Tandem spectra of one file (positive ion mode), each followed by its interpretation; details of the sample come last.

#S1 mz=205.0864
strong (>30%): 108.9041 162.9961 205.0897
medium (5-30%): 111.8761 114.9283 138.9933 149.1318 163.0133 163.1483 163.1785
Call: No formula scored well. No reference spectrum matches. Elutes at 85.2 min.

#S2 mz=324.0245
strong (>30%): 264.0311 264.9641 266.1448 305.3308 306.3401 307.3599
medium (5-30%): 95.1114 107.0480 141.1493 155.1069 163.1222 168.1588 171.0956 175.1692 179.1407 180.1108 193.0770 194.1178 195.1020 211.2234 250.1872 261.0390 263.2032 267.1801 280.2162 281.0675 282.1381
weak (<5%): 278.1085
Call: No formula scored well. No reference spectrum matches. Elutes at 85.5 min.

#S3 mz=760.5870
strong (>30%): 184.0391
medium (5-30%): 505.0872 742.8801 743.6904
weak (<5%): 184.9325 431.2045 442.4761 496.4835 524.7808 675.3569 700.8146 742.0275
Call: Tentative composition C42H83NO8P+. Class: Glycerophospholipids. Elutes at 85.7 min.
Peak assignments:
- 184.0391 = C11H6NO2+

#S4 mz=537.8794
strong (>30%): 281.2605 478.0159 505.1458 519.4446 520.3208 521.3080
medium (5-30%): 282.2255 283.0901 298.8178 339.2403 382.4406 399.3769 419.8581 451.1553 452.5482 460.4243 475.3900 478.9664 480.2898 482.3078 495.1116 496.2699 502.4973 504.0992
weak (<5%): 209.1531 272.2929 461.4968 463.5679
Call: Reads as inorganic or metal-containing ion. This scan alone may not settle the call. Elutes at 86.4 min.

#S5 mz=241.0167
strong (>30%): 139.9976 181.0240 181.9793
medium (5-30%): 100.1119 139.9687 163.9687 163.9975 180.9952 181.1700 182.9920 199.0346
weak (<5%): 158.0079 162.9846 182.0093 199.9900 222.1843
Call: Probably not a sample metabolite as such: calcium adduct ion, CaC4H13N2O5S+. Elutes at 86.4 min.

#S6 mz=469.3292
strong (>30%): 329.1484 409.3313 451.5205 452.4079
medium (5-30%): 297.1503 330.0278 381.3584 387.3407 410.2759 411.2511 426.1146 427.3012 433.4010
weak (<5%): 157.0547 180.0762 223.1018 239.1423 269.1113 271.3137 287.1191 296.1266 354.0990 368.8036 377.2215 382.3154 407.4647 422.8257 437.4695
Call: Tentative composition C28H46NaO4+. This ion alone may not settle the call. Elutes at 88.8 min.

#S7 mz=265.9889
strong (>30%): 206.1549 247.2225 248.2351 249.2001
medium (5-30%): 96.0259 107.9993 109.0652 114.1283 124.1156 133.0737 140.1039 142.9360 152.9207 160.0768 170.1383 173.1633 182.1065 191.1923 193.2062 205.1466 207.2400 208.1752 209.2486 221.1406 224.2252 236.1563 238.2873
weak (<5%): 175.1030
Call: Reads as inorganic or metal-containing ion. This scan alone may not settle the call. Elutes at 89.7 min.

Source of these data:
Organism: Homo sapiens
Acquired on: LTQ Orbitrap Velos
Run details: time: 0 h; material: primary lung fibroblasts; method: lipidomics LC-MS/MS, positive mode, HSS T3, LTQ Orbitrap Velos; treatment: mock infection (no virus)
Study: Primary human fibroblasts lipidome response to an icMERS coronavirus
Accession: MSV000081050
